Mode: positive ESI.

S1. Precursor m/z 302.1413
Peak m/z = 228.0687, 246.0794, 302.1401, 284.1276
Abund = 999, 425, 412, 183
annotation = C10H14NO3S+, C10H16NO4S+, precursor, -
What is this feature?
[M+H]+ of C14H23NO4S; probably Sulfonterol, CC(C)(C)NCC(O)c1ccc(O)c(CS(C)(=O)=O)c1 or a near isomer. Likely class: Benzene and substituted derivatives. Estimated probability 0.70. tR 520 s.
Possible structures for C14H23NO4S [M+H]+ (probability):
- Sulfonterol, CC(C)(C)NCC(O)c1ccc(O)c(CS(C)(=O)=O)c1 (47%)
- CC(NC(C)(C)C)C(O)c1ccc(O)c(S(C)(=O)=O)c1 (in silico) (6%)
- other (47%)

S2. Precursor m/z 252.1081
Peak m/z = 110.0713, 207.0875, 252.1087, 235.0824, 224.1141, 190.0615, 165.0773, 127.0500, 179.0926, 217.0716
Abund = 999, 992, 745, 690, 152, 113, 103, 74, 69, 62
annotation = C5H8N3+, C9H11N4O2+, precursor, C10H11N4O3+, C9H14N5O2+, C9H8N3O2+, C7H9N4O+, C5H7N2O2+, C8H11N4O+, C10H9N4O2+
Best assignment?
Ion C10H14N5O3+, likely [M+H]+ of C10H13N5O3; structure open. Likely class: Carboxylic acids and derivatives. Estimated probability 0.79. tR 513 s.
Possible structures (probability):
- NC(=O)CC1NC(=O)C(Cc2cnc[nH]2)NC1=O as [M+H]+ (in silico) (20%)
- Asparaginyl-Histidine, NC(=O)CC(N)C(=O)NC(Cc1c[nH]cn1)C(=O)O as [M+H-H2O]+ (4%)
- other (76%)

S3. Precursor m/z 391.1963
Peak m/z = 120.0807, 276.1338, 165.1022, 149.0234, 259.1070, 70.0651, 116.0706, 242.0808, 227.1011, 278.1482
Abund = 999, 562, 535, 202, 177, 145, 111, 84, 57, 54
annotation = C8H10N+, C14H18N3O3+, C9H13N2O+, C8H5O3+, C14H15N2O3+, C4H8N+, C5H10NO2+, C14H12NO3+, -, -
What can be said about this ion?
Tentatively Phe-Gln-Pro, NC(=O)CCC(NC(=O)C(N)Cc1ccccc1)C(=O)N1CCCC1C(=O)O or a related isomer (C19H26N4O5, [M+H]+). Likely class: Carboxylic acids and derivatives. Estimated probability 0.65. tR 507 s.
Possible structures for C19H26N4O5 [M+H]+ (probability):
- Phe-Gln-Pro, NC(=O)CCC(NC(=O)C(N)Cc1ccccc1)C(=O)N1CCCC1C(=O)O (65%)
- other (35%)

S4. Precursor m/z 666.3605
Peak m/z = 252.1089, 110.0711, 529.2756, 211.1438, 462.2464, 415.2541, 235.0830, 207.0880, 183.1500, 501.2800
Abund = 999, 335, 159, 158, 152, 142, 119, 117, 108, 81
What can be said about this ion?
By mass alone: 110.0711 C5H8N3+. Often a marker: 110.0711 (histidine immonium); isomers are possible. tR 517 s.

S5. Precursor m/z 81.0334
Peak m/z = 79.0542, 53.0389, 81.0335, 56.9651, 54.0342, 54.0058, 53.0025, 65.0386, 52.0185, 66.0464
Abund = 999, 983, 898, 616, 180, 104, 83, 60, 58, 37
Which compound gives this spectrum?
Composition C5H5O+; not identified further. tR 509 s.

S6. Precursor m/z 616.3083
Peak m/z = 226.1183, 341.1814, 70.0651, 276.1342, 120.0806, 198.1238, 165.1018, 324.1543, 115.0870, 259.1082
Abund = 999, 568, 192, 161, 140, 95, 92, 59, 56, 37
annotation = C10H16N3O3+, C15H25N4O5+, C4H8N+, C14H18N3O3+, C8H10N+, C9H16N3O2+, C9H13N2O+, -, C5H11N2O+, -
What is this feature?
Tentative composition C29H42N7O8+. Estimated probability 0.69. tR 504 s.
Possible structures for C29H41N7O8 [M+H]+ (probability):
- CCC(C)C1NC(=O)C(CCC(N)=O)NC(=O)C2CCCN2C(=O)C(Cc2ccc(O)cc2)NC(=O)CNC(=O)CNC1=O (in silico) (7%)
- NC(=O)CCC(NC(=O)C1CCCN1)C(=O)NC(CCC(N)=O)C(=O)N1CCCC1C(=O)NC(Cc1ccccc1)C(=O)O (5%)
- CCC(C)C1NC(=O)C(Cc2ccc(O)cc2)NC(=O)CNC(=O)C(CCC(N)=O)NC(=O)C2CCCN2C(=O)CNC1=O (in silico) (3%)
- other (85%)

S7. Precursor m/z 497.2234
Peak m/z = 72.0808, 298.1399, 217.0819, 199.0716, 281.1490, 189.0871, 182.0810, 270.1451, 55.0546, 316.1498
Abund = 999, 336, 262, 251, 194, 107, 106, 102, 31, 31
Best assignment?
By mass alone: 72.0808 C4H10N+. Tentative formulas, best first: C22H33N4O9+ (score 0.19, explains 82%). tR 498 s.

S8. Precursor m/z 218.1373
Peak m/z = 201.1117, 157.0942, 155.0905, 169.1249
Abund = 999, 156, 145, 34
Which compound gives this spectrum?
Losses from the precursor: NH3 to 201.1117. tR 496 s.

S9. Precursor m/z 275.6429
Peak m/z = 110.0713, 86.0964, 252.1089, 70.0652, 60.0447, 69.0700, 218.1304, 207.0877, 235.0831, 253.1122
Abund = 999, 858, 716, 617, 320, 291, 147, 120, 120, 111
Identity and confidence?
By mass alone: 70.0652 C4H8N+, 69.0700 C5H9+, 60.0447 C2H6NO+. Often a marker: 70.0652 (proline immonium); isomers are possible. tR 514 s.

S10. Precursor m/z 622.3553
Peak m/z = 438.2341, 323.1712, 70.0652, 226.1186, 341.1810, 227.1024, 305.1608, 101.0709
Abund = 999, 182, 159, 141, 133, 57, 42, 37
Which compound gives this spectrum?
By mass alone: 70.0652 C4H8N+. Often a marker: 70.0652 (proline immonium); isomers are possible. Tentative formulas, best first: C28H52N3O12+ (score 0.10, explains 93%). tR 526 s.

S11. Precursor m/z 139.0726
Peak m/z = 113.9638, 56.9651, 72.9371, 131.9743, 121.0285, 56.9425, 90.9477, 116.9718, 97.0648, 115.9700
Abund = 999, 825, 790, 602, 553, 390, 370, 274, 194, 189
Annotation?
Tentative composition C6H12NaO2+. This ion alone may not settle the call. Some main peaks are unassigned, so the spectrum may be mixed. tR 502 s.

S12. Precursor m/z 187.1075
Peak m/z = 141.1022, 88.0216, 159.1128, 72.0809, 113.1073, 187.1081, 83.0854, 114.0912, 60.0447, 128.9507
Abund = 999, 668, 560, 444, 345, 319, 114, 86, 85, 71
annotation = C7H13N2O+, -, C7H15N2O2+, C4H10N+, C6H13N2+, precursor, C6H11+, C6H12NO+, C2H6NO+, -
Best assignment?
Ion C8H15N2O3+, likely [M+H]+ of C8H14N2O3; structure open. Likely class: Carboxylic acids and derivatives. Estimated probability 0.83. tR 514 s.
Possible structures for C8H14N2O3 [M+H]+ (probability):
- 3-(hydroxymethyl)-6-propan-2-ylpiperazine-2,5-dione, CC(C)C1NC(=O)C(CO)NC1=O (41%)
- 6-oxo-5-propan-2-ylpiperazine-2-carboxylic acid, CC(C)C1NCC(C(=O)O)NC1=O (4%)
- other (55%)

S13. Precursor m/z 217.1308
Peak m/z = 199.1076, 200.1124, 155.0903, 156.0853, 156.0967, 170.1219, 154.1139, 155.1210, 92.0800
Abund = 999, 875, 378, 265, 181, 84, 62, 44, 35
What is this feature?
Tentative composition C11H18N2NaO+. This ion alone may not settle the call. Some main peaks are unassigned, so the spectrum may be mixed. tR 494 s.

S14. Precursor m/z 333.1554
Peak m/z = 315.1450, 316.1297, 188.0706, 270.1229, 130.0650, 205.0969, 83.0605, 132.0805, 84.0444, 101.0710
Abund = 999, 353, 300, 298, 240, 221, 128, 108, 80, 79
annotation = C16H19N4O3+, C16H18N3O4+, C11H10NO2+, C15H16N3O2+, C9H8N+, C11H13N2O2+, C4H7N2+, C9H10N+, C4H6NO+, C4H9N2O+
What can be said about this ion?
Tentatively Glutaminyl-tryptophan, NC(=O)CCC(N)C(=O)NC(Cc1c[nH]c2ccccc12)C(=O)O or a related isomer (C16H20N4O4, [M+H]+). Likely class: Carboxylic acids and derivatives. Estimated probability 0.63. tR 523 s.
Possible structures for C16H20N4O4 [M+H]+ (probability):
- Glutaminyl-tryptophan, NC(=O)CCC(N)C(=O)NC(Cc1c[nH]c2ccccc12)C(=O)O (63%)
- NC(=O)C(N)CCC(=O)NC(Cc1c[nH]c2ccccc12)C(=O)O (4%)
- other (33%)

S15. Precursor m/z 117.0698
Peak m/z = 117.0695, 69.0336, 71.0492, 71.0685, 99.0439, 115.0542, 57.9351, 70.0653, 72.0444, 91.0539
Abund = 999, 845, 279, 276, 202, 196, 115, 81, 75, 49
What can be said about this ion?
Composition C9H9+; not identified further. A better scan would help confirm this. Some main peaks are unassigned, so the spectrum may be mixed. tR 498 s.

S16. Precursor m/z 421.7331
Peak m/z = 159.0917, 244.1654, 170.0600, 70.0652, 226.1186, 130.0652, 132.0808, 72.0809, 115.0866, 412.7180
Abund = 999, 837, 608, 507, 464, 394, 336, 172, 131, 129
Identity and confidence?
By mass alone: 159.0917 C10H11N2+, 132.0808 C9H10N+, 130.0652 C9H8N+, 115.0866 C5H11N2O+, 72.0809 C4H10N+, 70.0652 C4H8N+. Often a marker: 159.0917 (tryptophan immonium), 130.0652 (indole methylene), 70.0652 (proline immonium); isomers are possible. tR 530 s.

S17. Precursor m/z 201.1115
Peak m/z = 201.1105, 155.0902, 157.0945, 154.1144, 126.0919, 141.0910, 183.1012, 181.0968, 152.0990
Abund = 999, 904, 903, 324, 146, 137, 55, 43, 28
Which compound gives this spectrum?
Losses from the precursor: C2H4O2 to 141.0910. By mass alone: 141.0910 C8H13O2+, 126.0919 C7H12NO+. tR 495 s.

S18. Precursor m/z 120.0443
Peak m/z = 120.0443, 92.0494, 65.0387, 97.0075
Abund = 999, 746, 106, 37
annotation = precursor, C6H6N+, C5H5+, -
Annotation?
[M+H-H2O]+ of C7H7NO2; probably 2-Aminobenzoic acid, Nc1ccccc1C(=O)O or a near isomer. Estimated probability 0.74. tR 497 s.
Possible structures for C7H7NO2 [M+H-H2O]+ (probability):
- 2-Aminobenzoic acid, Nc1ccccc1C(=O)O (46%)
- other (54%)

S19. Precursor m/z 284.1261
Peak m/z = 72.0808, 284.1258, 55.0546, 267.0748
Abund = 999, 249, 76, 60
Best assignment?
By mass alone: 72.0808 C4H10N+, 55.0546 C4H7+. Tentative formulas, best first: C10H23NO6P+ (score 0.10, explains 55%). tR 544 s.

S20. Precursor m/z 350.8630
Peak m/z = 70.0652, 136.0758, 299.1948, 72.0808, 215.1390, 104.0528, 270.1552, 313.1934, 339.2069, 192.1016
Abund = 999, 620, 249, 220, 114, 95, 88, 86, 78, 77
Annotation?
By mass alone: 136.0758 C8H10NO+, 72.0808 C4H10N+, 70.0652 C4H8N+. Often a marker: 136.0758 (tyrosine immonium), 70.0652 (proline immonium); isomers are possible. tR 496 s.

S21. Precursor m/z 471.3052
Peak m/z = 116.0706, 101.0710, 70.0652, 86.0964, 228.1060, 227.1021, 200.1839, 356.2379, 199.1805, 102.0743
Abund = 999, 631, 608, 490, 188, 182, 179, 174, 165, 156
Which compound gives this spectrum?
By mass alone: 116.0706 C5H10NO2+, 101.0710 C4H9N2O+, 86.0964 C5H12N+, 70.0652 C4H8N+. Often a marker: 86.0964 (leucine or isoleucine immonium), 70.0652 (proline immonium); isomers are possible. tR 546 s.

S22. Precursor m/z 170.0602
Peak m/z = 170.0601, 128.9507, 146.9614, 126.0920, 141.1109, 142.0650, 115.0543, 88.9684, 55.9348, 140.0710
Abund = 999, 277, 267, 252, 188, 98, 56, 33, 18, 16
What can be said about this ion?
Composition C11H8NO+; not identified further. tR 496 s.

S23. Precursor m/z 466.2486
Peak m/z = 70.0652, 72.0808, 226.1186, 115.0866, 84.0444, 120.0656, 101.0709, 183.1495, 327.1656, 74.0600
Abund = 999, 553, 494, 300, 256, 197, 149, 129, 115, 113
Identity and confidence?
By mass alone: 120.0656 C4H10NO3+, 115.0866 C5H11N2O+, 101.0709 C4H9N2O+, 84.0444 C4H6NO+, 74.0600 C3H8NO+, 72.0808 C4H10N+, 70.0652 C4H8N+. Often a marker: 84.0444 (glutamate or glutamine fragment), 70.0652 (proline immonium); isomers are possible. tR 541 s.

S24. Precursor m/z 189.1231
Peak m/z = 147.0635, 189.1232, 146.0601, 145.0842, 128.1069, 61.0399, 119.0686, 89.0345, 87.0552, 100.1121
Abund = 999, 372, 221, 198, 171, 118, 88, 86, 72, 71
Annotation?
Reads as siloxane background ion. Estimated probability 0.95. tR 497 s.

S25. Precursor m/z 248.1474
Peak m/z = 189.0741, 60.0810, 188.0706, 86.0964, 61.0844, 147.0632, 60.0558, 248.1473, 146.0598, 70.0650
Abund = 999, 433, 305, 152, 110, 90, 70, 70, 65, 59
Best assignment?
Composition C14H19N2O2+; not identified further. The selected precursor is its M+1 isotope peak. tR 525 s.

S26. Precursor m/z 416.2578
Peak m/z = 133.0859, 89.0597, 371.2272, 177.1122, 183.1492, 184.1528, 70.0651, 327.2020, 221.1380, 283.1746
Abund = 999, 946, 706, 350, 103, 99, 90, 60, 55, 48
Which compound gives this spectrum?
By mass alone: 133.0859 C6H13O3+, 89.0597 C4H9O2+, 70.0651 C4H8N+. Often a marker: 133.0859 (polyethylene glycol unit), 89.0597 (polyethylene glycol unit); isomers are possible. tR 546 s.

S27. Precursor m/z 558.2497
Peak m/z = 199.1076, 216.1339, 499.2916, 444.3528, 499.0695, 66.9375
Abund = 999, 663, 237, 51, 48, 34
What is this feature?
Tentative formulas, best first: C21H40N3O14+ (score 0.22, explains 62%). tR 498 s.

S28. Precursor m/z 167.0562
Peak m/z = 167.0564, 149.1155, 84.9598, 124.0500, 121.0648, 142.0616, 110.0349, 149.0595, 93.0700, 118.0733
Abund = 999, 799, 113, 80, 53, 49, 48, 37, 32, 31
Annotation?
Tentative composition C6H7N4O2+. A better scan would help confirm this. tR 501 s.

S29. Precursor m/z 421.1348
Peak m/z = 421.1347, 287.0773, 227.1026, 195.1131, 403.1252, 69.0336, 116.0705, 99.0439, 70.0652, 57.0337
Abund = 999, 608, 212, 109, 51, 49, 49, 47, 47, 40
annotation = precursor, C13H11N4O4+, C10H15N2O4+, C10H15N2O2+, C18H19N4O7+, C4H5O+, C5H10NO2+, C5H7O2+, C4H8N+, C3H5O+
What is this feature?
Tentatively Cc1cc2nc3c(=O)[nH]c(=O)nc-3n(CC(O)C(O)C(O)CO)c2cc1CC(=O)O (C18H20N4O8, [M+H]+). Likely class: Pteridines and derivatives. Estimated probability 0.66. tR 522 s.
Possible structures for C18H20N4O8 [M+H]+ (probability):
- Cc1cc2nc3c(=O)[nH]c(=O)nc-3n(CC(O)C(O)C(O)CO)c2cc1CC(=O)O (66%)
- Cn1c(=O)nc2n(CC(O)C(O)C(O)CO)c3cc4c(cc3nc-2c1=O)OCCO4 (9%)
- Cc1cc2nc3c(=O)n(C(=O)O)c(=O)nc-3n(CC(O)C(O)C(O)CO)c2cc1C (4%)
- other (21%)

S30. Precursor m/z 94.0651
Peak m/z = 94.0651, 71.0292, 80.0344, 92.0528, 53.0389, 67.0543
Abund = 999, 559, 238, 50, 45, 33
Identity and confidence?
Tentative composition C6H8N+. Possibly formed in the source. tR 547 s.

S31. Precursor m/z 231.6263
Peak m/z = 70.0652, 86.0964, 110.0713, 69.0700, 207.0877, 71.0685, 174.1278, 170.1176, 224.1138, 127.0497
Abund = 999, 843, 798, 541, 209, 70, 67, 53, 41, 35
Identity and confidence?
Unassigned. tR 513 s.

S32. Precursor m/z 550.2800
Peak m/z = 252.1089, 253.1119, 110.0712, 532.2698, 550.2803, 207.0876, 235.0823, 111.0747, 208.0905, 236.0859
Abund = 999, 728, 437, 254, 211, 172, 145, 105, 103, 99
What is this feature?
Losses from the precursor: H2O to 532.2698. By mass alone: 110.0712 C5H8N3+. Often a marker: 110.0712 (histidine immonium); isomers are possible. Tentative formulas, best first: C22H38F2N7O7+ (score 0.48, explains 95%). tR 512 s.

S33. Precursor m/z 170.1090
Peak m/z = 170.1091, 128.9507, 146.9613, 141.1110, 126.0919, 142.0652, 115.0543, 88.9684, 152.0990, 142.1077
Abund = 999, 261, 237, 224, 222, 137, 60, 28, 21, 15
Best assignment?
By mass alone: 115.0543 C9H7+. tR 495 s.

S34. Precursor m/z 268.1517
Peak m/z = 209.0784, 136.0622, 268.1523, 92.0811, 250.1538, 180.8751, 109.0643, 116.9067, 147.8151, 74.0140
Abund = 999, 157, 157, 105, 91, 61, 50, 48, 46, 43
annotation = C9H14NaO4+, -, precursor, -, -, -, C7H9O+, -, -, -
Annotation?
A weak lead: CAR 5:0, C12H23NO4, [M+Na]+. Estimated probability 0.51. tR 539 s.

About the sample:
Organism or sample type: Homo sapiens
Material: breast milk
Method: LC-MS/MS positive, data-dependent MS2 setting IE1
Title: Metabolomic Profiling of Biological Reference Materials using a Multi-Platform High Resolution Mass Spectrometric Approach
Tags: Metabolomics, Biofluid
MassIVE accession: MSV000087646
